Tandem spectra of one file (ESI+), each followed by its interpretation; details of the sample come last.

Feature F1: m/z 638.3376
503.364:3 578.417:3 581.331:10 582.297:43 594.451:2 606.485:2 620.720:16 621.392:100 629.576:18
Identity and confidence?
Ion formula probably C33H54NO7P2+. This ion alone may not settle the call. Some main peaks are unassigned, so the spectrum may be mixed. RT = 12.0 min

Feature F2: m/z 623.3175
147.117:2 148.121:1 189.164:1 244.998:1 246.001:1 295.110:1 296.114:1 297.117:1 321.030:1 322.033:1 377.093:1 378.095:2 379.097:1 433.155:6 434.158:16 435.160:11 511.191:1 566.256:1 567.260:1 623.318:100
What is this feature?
Ion formula probably C33H51O7P2+. What was isolated is the M+2 isotope of that ion. RT = 12.1 min

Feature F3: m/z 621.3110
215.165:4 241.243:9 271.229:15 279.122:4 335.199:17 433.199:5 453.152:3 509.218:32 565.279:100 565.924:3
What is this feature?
Ion formula C33H51O7P2+; adduct and structure open. A better scan would help confirm this. RT = 12.1 min

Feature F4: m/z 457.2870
289.100:4 345.162:56[C20H26O3P+] 401.225:100[C24H34O3P+ loss of C4H8] 457.288:43[precursor]
Best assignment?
C28H42O3P+; most likely C28H41O3P as [M+H]+. No structure assigned. Confidence 0.71. RT = 12.2 min.
Chance of each structure for C28H41O3P [M+H]+: CC(C)(C)c1cc(C(C)(C)C)c2op(O)oc3c(C(C)(C)C)cc(C(C)(C)C)cc3c2c1 (0.27) | something else (0.73)

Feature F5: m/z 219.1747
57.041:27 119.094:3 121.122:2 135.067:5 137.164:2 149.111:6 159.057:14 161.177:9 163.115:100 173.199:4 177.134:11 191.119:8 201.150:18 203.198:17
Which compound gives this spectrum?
Ion formula C15H23O+; adduct and structure open. A better scan would help confirm this. RT = 12.4 min

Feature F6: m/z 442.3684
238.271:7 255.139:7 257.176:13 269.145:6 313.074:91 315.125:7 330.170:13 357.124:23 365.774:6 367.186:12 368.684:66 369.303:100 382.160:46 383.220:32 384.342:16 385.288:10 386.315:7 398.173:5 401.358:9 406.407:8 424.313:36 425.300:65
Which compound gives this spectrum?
Ion formula probably C29H48NO2+. Some main peaks are unassigned, so the spectrum may be mixed. RT = 12.5 min

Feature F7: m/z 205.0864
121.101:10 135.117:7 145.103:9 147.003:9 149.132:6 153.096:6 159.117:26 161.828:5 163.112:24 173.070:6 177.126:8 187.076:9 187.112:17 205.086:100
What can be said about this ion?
Ion formula probably C12H13O3+. A better scan would help confirm this. RT = 12.6 min

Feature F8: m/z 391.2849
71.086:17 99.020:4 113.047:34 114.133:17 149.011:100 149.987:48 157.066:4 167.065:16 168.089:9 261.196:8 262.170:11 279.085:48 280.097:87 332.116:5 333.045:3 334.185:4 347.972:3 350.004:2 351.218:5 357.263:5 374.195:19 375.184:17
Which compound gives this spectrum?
Ion formula probably C24H39O4+. Some main peaks are unassigned, so the spectrum may be mixed. RT = 12.7 min

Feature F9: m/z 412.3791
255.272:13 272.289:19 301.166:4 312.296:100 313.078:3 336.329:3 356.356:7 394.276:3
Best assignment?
Ion formula probably C25H50NO3+. RT = 12.8 min

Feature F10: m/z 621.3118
117.010:16 147.021:2[C5H8O3P+] 147.117:2[C11H15+] 244.998:1 307.111:2[C16H20O4P+] 321.030:4[C11H15O7P2+] 359.142:1[C20H24O4P+] 363.173:5[C20H28O4P+] 377.093:13[C15H23O7P2+] 397.062:1[C17H19O7P2+] 419.235:1 433.155:2[C19H31O7P2+] 453.124:3[C21H27O7P2+] 479.176:4[C24H33O6P2+] 509.186:11[C25H35O7P2+] 535.239:8[C28H41O6P2+ loss of C5H10O] 565.249:15[C29H43O7P2+ loss of C4H8] 591.302:3[C32H49O6P2+ loss of CH2O] 621.312:100[precursor]
What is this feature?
C33H51O7P2+; most likely C33H50O7P2 as [M+H]+. No structure assigned. A better scan would help confirm this. Confidence 0.88. RT = 12.8 min.
Chance of each structure for C33H50O7P2 [M+H]+: CC(C)(C)c1ccc(OP2OCC3(CO2)COP(=O)(Oc2ccc(C(C)(C)C)cc2C(C)(C)C)OC3)c(C(C)(C)C)c1 (0.29) | CC(C)(C)c1ccc(OP2(=O)OCC3(CO2)COP(=O)(c2ccc(C(C)(C)C)cc2C(C)(C)C)OC3)c(C(C)(C)C)c1 (in silico) (0.03) | something else (0.68)

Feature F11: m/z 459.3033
235.052:3 291.115:29[C16H20O3P+] 347.178:100[C20H28O3P+] 403.240:10[C24H36O3P+ loss of C4H8]
Best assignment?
Ion formula probably C28H44O3P+. Confidence 0.78. RT = 12.9 min.
Chance of each structure for C28H43O3P [M+H]+: bis(2,4-ditert-butylphenyl) hydrogen phosphite, CC(C)(C)c1ccc(OP(O)Oc2ccc(C(C)(C)C)cc2C(C)(C)C)c(C(C)(C)C)c1 (0.45) | something else (0.55)

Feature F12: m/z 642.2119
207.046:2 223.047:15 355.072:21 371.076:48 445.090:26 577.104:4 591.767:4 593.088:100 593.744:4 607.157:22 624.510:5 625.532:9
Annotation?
Reads as siloxane background ion. A better scan would help confirm this. Confidence 0.93. RT = 13.0 min

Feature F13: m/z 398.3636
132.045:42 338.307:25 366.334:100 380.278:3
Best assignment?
Ion formula probably C24H48NO3+. RT = 13.1 min

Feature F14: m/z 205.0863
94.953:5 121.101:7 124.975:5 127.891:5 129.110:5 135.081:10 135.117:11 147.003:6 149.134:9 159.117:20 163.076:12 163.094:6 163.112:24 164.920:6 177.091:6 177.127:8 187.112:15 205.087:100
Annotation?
Ion formula probably C12H13O3+. A better scan would help confirm this. RT = 13.2 min

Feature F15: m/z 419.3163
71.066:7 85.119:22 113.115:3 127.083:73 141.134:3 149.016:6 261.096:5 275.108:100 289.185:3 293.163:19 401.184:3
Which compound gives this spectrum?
Ion formula C26H43O4+; adduct and structure open. A better scan would help confirm this. Some main peaks are unassigned, so the spectrum may be mixed. RT = 13.3 min

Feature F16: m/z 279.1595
149.024:100[C8H5O3+] 279.158:9[precursor]
What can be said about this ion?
[M+H]+ of C16H22O4; a weak lead is Dibutyl phthalate, CCCCOC(=O)c1ccccc1C(=O)OCCCC or something close to it. Confidence 0.52. RT = 13.3 min.
Chance of each structure for C16H22O4 [M+H]+: Dibutyl phthalate, CCCCOC(=O)c1ccccc1C(=O)OCCCC (0.52) | Diisobutyl phthalate, CC(C)COC(=O)c1ccccc1C(=O)OCC(C)C (0.06) | Octyl hydrogen phthalate, CCCCCCCCOC(=O)c1ccccc1C(=O)O (0.04) | something else (0.38)

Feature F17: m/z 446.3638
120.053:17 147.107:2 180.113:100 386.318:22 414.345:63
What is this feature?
Ion formula C28H48NO3+; adduct and structure open. A better scan would help confirm this. RT = 13.4 min

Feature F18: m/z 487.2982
319.110:19[C17H20O4P+] 375.174:100[C21H28O4P+] 431.236:15[C25H36O4P+ loss of C4H8]
Annotation?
Tentatively CC(C)(C)c1cc2c(c(C(C)(C)C)c1)OP(=O)(O)Oc1c(cc(C(C)(C)C)cc1C(C)(C)C)C2 (C29H43O4P, [M+H]+). Confidence 0.54. RT = 13.4 min.
Chance of each structure for C29H43O4P [M+H]+: CC(C)(C)c1cc2c(c(C(C)(C)C)c1)OP(=O)(O)Oc1c(cc(C(C)(C)C)cc1C(C)(C)C)C2 (0.54) | CC(C)(C)c1ccc2c(C(C)(C)C)c1Cc1c(C(C)(C)C)ccc(c1C(C)(C)C)OP(=O)(O)O2 (0.04) | COP1(=O)Oc2c(cc(C(C)(C)C)cc2C(C)(C)C)-c2cc(C(C)(C)C)cc(C(C)(C)C)c2O1 (0.04) | CC(C)(C)c1cc2c(c(C(C)(C)C)c1)Cc1c(cc(C(C)(C)C)cc1C(C)(C)C)OP(=O)(O)O2 (0.04) | something else (0.34)

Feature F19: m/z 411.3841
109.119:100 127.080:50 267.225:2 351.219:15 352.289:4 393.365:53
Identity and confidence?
Ion formula probably C26H51O3+. A better scan would help confirm this. Some main peaks are unassigned, so the spectrum may be mixed. RT = 13.5 min

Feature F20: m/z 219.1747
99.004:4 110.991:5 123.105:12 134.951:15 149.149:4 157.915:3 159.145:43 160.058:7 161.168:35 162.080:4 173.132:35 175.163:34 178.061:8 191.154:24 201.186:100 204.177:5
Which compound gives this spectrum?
Mass differences fit C2H6O to 173.132. By mass alone: 173.132 C13H17+. RT = 13.6 min

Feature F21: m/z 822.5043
241.166:2 270.143:3 325.109:5 368.129:22[C24H18NO3+] 382.174:9[C19H25N3NaO4+] 386.110:18 548.318:3 586.330:100 588.339:5 601.355:2 604.296:56 765.265:6 766.440:37[C44H61N3NaO7+ loss of C4H8] 804.453:2
What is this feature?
C48H69N3NaO7+; most likely C48H69N3O7 as [M+Na]+. No structure assigned. A better scan would help confirm this. Confidence 0.72. RT = 13.6 min.
Chance of each structure for C48H69N3O7 [M+Na]+: CC(C)(C)c1cc(Cn2c(=O)n(Cc3cc(C(C)(C)C)c(O)c(C(C)(C)C)c3)c(=O)n(Cc3cc(C(C)(C)C)c(O)c(C(C)(C)CO)c3)c2=O)cc(C(C)(C)C)c1O (in silico) (0.05) | CC(C)(C)c1cc(Cn2c(=O)n(Cc3cc(C(C)(C)C)c(O)c(C(C)(C)C)c3)c(=O)n(C(O)c3cc(C(C)(C)C)c(O)c(C(C)(C)C)c3)c2=O)cc(C(C)(C)C)c1O (in silico) (0.03) | CC(C)(C)c1cc(Cn2c(=O)n(Cc3cc(C(C)(C)C)c(O)c(C(C)(C)C)c3)c(=O)n(Cc3cc(C(C)(C)C)c(O)c(C(C)(C)C)c3O)c2=O)cc(C(C)(C)C)c1O (in silico) (0.03) | something else (0.89)

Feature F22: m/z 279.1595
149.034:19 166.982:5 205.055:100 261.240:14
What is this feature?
Ion formula probably C16H23O4+. Some main peaks are unassigned, so the spectrum may be mixed. RT = 13.7 min

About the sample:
Mass spectrometer: LTQ Velos ETD
Preparation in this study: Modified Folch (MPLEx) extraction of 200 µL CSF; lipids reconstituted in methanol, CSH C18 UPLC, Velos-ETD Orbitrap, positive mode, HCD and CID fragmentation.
Method: lipidomics LC-MS/MS positive mode
Run type: pooled QC
Project: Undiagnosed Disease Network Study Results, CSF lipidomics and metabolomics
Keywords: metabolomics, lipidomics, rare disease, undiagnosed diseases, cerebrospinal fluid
